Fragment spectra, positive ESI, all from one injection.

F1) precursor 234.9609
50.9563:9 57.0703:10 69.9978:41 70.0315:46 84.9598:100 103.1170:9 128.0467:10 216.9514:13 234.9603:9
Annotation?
Neutral losses: H2O to 216.9514. No formula scored well. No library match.

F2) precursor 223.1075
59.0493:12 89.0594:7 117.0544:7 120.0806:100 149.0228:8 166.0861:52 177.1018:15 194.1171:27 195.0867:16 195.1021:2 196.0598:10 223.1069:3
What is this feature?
Likely Glycyl-phenylalanine, NCC(=O)NC(Cc1ccccc1)C(=O)O or a close isomer (C11H14N2O3, [M+H]+). Class: Carboxylic acids and derivatives.
Possible structures for C11H14N2O3 [M+H]+ (probability): Glycyl-phenylalanine, NCC(=O)NC(Cc1ccccc1)C(=O)O, p=0.89 | not listed, p=0.11
Peak formulas, by exact mass: m/z 223.1069 precursor | m/z 177.1018 C10H13N2O+ (CH2O2 lost) | m/z 166.0861 C9H12NO2+ (C2H3NO lost) | m/z 149.0228 C8H5O3+ (C3H10N2 lost) | m/z 120.0806 C8H10N+ | m/z 117.0544 C5H9O3+ | m/z 59.0493 C3H7O+

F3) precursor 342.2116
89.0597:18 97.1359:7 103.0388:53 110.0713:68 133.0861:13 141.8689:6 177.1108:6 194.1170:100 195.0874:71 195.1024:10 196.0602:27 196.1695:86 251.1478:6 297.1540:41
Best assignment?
Neutral losses: C2H7N to 297.1540. Fragments with one fitting formula: 133.0861 C6H13O3+, 110.0713 C5H8N3+, 103.0388 C4H7O3+, 89.0597 C4H9O2+. No formula scored well. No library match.
